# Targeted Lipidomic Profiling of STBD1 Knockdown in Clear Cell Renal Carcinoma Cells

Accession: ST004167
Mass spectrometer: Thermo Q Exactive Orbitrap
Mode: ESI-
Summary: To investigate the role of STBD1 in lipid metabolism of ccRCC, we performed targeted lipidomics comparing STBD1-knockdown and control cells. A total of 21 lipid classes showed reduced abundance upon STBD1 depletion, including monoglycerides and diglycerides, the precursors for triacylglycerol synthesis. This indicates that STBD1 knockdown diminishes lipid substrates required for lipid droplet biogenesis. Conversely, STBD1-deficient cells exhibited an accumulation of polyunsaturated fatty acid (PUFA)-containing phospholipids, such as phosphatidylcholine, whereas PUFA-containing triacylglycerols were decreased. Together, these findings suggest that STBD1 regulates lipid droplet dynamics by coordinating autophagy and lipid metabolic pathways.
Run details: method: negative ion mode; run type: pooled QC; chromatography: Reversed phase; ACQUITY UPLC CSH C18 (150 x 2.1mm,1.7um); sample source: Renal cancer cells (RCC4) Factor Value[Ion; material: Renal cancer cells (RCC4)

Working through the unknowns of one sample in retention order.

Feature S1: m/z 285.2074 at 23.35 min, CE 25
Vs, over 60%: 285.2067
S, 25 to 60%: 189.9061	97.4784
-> Tentative composition C16H29O4-. A better scan would help confirm this.

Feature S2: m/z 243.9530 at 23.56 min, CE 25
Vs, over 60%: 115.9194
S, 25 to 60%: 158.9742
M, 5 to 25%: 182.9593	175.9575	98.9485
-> Likely inorganic or metal-containing ion. (p = 0.65)

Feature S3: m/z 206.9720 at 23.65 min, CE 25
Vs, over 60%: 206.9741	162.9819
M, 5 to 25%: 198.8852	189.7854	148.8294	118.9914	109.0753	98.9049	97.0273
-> Likely inorganic or metal-containing ion. A better scan would help confirm this. (p = 0.78)

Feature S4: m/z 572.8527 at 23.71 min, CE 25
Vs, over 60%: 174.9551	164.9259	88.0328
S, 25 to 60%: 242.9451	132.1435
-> Likely inorganic or metal-containing ion. (p = 0.65)

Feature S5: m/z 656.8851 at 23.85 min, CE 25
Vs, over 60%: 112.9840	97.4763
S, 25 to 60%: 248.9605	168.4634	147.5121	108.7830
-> Likely inorganic or metal-containing ion. A better scan would help confirm this. (p = 0.78)

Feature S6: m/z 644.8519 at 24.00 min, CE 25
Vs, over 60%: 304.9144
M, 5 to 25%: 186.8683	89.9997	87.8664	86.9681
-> Likely inorganic or metal-containing ion. (p = 0.65)
